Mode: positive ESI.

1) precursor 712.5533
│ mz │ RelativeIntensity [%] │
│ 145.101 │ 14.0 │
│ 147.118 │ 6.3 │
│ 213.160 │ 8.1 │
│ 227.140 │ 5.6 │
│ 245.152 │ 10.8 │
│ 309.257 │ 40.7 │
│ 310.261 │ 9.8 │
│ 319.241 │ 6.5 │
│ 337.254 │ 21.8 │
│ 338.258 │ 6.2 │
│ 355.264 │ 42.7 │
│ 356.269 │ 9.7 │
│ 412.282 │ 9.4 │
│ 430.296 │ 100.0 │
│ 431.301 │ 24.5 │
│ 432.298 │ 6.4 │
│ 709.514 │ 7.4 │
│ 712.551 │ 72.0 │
Ion formula probably C44H74NO6+. This scan alone may not settle the call. RT = 9.3 min

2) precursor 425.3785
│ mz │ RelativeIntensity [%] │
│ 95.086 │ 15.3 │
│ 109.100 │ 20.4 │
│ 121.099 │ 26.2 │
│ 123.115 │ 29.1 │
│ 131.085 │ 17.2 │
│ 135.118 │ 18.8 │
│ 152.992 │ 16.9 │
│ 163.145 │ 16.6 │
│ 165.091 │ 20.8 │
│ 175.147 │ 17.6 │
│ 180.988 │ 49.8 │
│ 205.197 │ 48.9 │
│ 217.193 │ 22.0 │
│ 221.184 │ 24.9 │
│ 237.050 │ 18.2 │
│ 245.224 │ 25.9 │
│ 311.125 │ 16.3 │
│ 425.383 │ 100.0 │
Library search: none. No confident formula. Small ions: 131.085 C10H11+, 123.115 C9H15+, 109.100 C8H13+, 95.086 C7H11+. RT = 9.3 min

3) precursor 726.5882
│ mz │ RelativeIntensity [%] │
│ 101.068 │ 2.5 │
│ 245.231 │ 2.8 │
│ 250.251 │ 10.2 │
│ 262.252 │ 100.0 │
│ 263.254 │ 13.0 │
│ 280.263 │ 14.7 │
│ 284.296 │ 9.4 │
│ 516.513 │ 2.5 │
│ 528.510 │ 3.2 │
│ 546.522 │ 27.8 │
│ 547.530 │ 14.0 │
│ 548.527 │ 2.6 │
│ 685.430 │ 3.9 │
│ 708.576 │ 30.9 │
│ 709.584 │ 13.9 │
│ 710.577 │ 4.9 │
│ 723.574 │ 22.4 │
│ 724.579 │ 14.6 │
A weak lead: HexCer 36:2;O2, C42H79NO8, [M+H]+. RT = 9.3 min.
Peak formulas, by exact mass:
- 250.251: C17H32N+
- 262.252: C18H32N+
- 280.263: C18H34NO+
- 546.522: C36H68NO2+ (loss of C6H12O6)
- 708.576: C42H78NO7+ (loss of H2O)
- 709.584: C42H79NO7+•

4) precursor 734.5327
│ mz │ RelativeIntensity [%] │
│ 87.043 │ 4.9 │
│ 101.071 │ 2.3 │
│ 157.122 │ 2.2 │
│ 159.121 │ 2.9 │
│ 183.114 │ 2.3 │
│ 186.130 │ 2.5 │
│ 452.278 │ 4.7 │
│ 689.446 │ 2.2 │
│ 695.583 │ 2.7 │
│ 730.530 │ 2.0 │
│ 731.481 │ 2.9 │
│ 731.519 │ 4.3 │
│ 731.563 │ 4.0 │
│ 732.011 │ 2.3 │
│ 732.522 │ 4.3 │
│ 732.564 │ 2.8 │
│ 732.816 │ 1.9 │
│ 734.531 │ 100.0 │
Composition C44H73NNaO6+; not identified further. Another ion of the same compound would help confirm this. RT = 9.3 min

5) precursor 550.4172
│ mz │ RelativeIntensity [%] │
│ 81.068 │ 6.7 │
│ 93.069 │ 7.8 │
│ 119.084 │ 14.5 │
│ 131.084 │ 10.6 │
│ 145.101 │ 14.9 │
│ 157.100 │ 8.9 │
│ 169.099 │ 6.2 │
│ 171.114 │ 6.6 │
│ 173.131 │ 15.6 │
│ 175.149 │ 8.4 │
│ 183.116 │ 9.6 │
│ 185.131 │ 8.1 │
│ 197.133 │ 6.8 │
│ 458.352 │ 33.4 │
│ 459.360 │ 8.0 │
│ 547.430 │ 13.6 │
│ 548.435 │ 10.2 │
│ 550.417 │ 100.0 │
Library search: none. No confident formula. Small ions: 173.131 C13H17+, 157.100 C12H13+, 145.101 C11H13+, 119.084 C9H11+, 93.069 C7H9+. RT = 9.3 min

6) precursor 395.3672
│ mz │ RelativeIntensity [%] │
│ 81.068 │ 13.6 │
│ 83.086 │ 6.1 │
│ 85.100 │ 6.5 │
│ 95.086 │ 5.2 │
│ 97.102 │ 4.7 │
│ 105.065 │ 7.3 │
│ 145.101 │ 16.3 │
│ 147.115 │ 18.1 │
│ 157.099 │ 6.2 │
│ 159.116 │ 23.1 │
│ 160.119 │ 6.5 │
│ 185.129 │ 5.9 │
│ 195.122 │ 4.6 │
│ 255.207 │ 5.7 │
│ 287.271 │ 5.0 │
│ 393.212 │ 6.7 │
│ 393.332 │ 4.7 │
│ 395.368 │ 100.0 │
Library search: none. No confident formula. Small ions: 159.116 C12H15+, 145.101 C11H13+, 105.065 C3H9N2O2+. RT = 9.3 min

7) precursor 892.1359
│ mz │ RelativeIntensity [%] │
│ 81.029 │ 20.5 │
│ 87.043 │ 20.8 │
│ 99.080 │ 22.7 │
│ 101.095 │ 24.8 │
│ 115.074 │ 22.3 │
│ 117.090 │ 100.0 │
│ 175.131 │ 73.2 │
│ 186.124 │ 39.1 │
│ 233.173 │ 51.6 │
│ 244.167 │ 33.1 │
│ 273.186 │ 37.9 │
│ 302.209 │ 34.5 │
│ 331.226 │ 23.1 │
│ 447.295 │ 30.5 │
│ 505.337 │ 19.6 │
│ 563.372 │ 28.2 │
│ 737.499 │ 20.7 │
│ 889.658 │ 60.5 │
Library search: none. No confident formula. Small ions: 99.080 C6H11O+, 87.043 C4H7O2+. RT = 9.3 min

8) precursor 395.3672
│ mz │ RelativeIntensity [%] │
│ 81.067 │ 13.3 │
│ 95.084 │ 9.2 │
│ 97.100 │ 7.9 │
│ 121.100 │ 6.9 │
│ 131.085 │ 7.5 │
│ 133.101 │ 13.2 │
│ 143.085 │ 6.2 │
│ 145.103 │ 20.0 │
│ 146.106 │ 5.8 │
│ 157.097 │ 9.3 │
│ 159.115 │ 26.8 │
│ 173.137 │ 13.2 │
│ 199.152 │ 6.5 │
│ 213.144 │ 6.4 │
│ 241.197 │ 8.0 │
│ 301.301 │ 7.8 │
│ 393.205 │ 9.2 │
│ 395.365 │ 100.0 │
Ion formula probably C29H47+. RT = 9.3 min

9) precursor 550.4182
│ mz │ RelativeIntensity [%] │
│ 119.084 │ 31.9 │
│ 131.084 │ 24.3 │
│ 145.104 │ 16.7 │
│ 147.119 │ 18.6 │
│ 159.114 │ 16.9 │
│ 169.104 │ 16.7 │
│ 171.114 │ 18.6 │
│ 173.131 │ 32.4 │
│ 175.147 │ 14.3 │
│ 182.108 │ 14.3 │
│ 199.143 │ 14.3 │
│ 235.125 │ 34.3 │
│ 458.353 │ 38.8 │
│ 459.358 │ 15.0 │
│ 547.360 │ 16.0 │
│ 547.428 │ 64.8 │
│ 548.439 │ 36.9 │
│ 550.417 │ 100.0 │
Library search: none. No confident formula. Small ions: 173.131 C13H17+, 131.084 C10H11+, 119.084 C9H11+. RT = 9.3 min

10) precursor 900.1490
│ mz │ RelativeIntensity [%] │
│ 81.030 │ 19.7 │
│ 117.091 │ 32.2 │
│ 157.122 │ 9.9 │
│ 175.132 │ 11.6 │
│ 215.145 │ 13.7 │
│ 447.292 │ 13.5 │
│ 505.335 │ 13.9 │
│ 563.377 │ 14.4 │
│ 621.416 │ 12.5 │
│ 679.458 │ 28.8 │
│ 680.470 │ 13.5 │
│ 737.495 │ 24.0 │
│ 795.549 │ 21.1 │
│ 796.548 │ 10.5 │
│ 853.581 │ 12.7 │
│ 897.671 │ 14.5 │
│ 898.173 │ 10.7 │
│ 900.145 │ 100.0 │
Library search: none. No confident formula. Small ions: 157.122 C9H17O2+, 117.091 C6H13O2+. RT = 9.3 min

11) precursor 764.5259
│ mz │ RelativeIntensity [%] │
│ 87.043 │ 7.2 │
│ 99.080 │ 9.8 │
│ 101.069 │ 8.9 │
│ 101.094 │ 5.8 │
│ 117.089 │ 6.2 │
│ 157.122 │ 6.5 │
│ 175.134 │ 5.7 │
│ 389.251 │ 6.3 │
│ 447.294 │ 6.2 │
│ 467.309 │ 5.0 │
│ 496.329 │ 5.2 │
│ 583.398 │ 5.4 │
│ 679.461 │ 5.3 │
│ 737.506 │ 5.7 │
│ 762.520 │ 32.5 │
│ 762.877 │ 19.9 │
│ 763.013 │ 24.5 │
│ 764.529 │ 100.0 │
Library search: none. No confident formula. Small ions: 99.080 C6H11O+, 87.043 C4H7O2+. RT = 9.3 min

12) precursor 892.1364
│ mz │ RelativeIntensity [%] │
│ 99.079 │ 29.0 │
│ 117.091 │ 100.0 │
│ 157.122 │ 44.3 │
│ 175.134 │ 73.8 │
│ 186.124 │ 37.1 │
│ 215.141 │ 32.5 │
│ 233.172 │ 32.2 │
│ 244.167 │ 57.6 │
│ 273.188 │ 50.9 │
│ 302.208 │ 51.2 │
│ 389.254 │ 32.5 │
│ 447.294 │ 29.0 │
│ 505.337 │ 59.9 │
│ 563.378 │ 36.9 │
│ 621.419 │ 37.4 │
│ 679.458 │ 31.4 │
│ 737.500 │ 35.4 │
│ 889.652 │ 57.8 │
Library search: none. No confident formula. Small ions: 157.122 C9H17O2+, 117.091 C6H13O2+. RT = 9.3 min

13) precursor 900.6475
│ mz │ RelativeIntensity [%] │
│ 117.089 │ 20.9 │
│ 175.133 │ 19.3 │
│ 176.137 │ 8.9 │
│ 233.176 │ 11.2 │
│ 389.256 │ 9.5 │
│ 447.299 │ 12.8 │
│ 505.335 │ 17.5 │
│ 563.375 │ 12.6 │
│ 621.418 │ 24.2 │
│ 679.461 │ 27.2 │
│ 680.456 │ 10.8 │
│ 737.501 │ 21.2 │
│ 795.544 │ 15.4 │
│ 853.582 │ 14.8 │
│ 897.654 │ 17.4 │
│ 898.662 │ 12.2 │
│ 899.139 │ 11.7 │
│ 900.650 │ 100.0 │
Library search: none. No confident formula. RT = 9.3 min

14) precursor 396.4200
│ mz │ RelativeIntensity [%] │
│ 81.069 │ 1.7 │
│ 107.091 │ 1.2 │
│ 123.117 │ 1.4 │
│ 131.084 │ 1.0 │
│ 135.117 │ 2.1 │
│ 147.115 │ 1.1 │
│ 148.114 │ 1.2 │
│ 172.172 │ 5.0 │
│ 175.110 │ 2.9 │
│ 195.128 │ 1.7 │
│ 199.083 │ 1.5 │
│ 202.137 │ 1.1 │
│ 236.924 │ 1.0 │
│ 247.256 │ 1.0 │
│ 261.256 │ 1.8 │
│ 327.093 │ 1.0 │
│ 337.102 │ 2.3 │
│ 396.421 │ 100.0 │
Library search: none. No confident formula. Small ions: 135.117 C10H15+, 81.069 C6H9+. RT = 9.4 min

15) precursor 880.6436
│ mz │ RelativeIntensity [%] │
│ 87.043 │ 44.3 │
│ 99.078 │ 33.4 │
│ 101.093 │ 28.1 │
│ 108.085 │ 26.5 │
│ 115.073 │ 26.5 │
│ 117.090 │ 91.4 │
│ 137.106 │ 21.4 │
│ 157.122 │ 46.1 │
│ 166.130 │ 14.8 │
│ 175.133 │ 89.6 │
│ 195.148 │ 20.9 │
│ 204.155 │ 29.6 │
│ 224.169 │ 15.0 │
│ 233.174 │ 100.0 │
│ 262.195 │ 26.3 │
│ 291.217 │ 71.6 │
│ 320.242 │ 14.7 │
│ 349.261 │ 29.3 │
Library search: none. No confident formula. Small ions: 157.122 C9H17O2+, 137.106 C8H13N2+, 117.090 C6H13O2+. RT = 9.4 min

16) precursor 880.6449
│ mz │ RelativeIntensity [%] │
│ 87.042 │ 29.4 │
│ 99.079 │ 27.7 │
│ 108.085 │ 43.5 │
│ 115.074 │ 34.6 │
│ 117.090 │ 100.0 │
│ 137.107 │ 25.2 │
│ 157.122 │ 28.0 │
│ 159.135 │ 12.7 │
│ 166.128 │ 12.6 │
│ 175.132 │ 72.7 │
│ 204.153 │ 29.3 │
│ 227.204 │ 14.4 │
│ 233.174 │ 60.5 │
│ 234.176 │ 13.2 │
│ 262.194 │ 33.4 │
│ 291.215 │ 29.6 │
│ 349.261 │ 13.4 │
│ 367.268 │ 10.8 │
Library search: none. No confident formula. Small ions: 157.122 C9H17O2+, 137.107 C8H13N2+. RT = 9.4 min

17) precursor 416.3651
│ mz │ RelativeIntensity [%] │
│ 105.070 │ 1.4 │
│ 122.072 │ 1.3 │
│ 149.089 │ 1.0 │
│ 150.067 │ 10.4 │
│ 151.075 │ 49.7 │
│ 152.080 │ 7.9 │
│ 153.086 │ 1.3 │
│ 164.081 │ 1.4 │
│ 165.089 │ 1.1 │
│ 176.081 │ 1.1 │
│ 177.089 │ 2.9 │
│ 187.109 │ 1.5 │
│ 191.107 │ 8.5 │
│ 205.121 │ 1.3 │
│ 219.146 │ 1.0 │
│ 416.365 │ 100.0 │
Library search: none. Ranked ion formulas (unconfirmed): C24H51NO2P+ (score 0.21, explains 47%). RT = 9.4 min

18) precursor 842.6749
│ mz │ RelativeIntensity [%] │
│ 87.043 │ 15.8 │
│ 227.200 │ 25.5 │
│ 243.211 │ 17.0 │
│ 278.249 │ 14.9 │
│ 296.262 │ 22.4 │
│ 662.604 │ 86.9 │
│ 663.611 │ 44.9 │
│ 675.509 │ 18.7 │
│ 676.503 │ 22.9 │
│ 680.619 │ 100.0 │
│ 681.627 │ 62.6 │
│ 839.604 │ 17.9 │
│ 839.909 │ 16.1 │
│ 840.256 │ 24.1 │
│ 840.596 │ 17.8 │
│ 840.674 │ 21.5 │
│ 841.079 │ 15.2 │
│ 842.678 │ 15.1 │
Ion formula probably C48H92NO10+. This scan alone may not settle the call. RT = 9.4 min

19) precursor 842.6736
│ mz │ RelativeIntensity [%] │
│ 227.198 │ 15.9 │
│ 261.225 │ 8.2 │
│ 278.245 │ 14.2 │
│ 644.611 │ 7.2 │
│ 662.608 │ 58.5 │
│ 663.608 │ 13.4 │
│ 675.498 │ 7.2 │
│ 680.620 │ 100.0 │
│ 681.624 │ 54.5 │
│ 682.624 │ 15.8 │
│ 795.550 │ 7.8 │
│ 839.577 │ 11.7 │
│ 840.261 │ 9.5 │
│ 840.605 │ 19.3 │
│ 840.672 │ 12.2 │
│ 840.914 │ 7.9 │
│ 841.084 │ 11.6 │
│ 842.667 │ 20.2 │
Ion formula probably C48H92NO10+. This scan alone may not settle the call. RT = 9.4 min

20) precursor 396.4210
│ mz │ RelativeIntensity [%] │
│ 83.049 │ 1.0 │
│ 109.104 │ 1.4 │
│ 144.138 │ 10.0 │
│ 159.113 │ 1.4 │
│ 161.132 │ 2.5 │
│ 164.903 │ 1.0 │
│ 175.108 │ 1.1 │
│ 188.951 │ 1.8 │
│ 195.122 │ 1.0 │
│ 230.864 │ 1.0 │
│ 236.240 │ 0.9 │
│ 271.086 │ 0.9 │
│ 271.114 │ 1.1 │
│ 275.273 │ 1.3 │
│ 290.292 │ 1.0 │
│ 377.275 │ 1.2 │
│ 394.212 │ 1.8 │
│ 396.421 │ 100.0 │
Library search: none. No confident formula. Small ions: 161.132 C12H17+, 83.049 C5H7O+. RT = 9.4 min

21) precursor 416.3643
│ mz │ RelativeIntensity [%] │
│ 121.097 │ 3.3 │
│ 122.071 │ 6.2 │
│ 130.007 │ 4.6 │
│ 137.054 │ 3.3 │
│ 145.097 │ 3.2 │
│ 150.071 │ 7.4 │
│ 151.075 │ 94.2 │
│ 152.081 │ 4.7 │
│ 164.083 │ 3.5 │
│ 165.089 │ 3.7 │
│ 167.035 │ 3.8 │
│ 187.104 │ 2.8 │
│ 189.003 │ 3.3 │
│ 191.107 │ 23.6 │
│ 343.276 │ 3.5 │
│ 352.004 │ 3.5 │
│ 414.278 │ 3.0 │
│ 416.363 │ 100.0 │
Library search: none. Ranked ion formulas (unconfirmed): C24H51NO2P+ (score 0.10, explains 42%). Small ions: 151.075 C9H11O2+. RT = 9.4 min

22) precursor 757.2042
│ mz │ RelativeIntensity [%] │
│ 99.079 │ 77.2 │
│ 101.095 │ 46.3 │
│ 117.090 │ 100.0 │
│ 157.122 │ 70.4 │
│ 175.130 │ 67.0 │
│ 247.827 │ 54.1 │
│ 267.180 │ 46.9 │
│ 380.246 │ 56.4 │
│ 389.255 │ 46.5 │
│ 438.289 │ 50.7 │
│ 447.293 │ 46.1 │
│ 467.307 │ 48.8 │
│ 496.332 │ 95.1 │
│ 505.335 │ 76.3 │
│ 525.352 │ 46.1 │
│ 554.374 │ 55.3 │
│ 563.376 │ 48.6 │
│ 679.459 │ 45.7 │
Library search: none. No confident formula. Small ions: 157.122 C9H17O2+. RT = 9.4 min

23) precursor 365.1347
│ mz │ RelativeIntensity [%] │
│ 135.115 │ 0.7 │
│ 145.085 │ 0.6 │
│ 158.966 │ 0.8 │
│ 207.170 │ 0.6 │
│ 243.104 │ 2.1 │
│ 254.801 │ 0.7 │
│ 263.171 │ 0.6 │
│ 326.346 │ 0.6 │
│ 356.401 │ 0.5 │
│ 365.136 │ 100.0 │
Ion formula probably C20H22NaO5+. This scan alone may not settle the call. RT = 9.5 min

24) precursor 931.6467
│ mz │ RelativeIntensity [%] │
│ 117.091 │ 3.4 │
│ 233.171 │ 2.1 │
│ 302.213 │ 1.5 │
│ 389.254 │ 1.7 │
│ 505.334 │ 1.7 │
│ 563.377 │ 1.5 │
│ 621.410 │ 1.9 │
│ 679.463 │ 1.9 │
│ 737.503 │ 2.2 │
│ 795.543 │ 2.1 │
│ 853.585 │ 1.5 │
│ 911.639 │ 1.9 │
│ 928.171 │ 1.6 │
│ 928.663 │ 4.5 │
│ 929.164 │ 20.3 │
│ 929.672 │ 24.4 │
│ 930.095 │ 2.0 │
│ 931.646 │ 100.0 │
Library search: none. No confident formula. Small ions: 117.091 C6H13O2+. RT = 9.5 min

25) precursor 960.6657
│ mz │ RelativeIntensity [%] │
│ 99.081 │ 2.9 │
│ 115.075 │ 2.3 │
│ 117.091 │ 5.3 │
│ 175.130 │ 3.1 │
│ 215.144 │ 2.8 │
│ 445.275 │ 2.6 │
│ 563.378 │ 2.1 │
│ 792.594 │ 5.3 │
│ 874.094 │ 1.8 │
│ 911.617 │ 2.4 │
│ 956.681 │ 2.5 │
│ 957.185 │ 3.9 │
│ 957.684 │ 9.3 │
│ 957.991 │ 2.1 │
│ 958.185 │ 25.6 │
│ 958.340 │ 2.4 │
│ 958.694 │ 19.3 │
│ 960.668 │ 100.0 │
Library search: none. No confident formula. Small ions: 117.091 C6H13O2+, 115.075 C6H11O2+, 99.081 C6H11O+. RT = 9.7 min

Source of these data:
Sample origin: Homo sapiens
Instrument: maXis
Preparation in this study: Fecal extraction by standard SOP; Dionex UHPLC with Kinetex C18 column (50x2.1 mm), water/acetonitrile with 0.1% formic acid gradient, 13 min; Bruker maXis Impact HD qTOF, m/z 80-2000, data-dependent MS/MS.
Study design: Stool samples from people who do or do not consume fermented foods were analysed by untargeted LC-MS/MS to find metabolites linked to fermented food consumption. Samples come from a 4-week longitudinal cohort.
Material: feces
Title: Danone fermentation study
Tags: fecal, fermentation, fermented foods
